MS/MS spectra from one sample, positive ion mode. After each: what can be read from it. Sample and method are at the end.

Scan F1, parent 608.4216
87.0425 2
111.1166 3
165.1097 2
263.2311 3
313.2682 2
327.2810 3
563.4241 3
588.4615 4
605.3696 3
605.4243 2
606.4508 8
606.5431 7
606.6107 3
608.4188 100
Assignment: Best ion formula, uncertain: C36H60NNaO3P+. This ion alone may not settle the call. tR 829 s.

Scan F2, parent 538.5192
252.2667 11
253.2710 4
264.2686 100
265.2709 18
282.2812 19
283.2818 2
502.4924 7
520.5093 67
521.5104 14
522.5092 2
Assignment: Best ion formula, uncertain: C34H68NO3+. This spectrum alone may not be enough to confirm it. tR 830 s.
Peaks:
m/z 520.5093 C34H66NO2+ (loss of H2O)
m/z 264.2686 C18H34N+

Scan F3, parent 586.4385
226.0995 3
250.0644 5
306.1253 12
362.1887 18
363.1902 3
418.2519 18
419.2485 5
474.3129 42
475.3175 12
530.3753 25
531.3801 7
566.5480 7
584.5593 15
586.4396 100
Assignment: Likely formula C36H60NO3P ([M+H]+, ion C36H61NO3P+). Likely class: Benzene and substituted derivatives. tR 828 s.
Peaks:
m/z 586.4396 precursor
m/z 530.3753 C32H53NO3P+ (loss of C4H8)
m/z 474.3129 C28H45NO3P+
m/z 362.1887 C20H29NO3P+
m/z 306.1253 C16H21NO3P+
Chance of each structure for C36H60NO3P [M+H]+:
11% CCCCN(CCCC)P(=O)(Oc1ccc(C(C)(C)C)cc1C(C)(C)C)Oc1ccc(C(C)(C)C)cc1C(C)(C)C (in silico)
3% CC(C)(C)c1cc(C(C)(C)C)c(OP(N)(=O)Oc2c(C(C)(C)C)cc(C(C)(C)C)cc2C(C)(C)C)c(C(C)(C)C)c1 (in silico)
86% something else

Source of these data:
Source: Mus musculus
MS platform: Bruker impact HD (Q-TOF)
Study design: Untargeted metabolomics of maternal and fetal samples from mice at embryonic day 15.5 in a maternal immune stimulation (MIA) pregnancy model.
Time: embryonic day 15.5
Project: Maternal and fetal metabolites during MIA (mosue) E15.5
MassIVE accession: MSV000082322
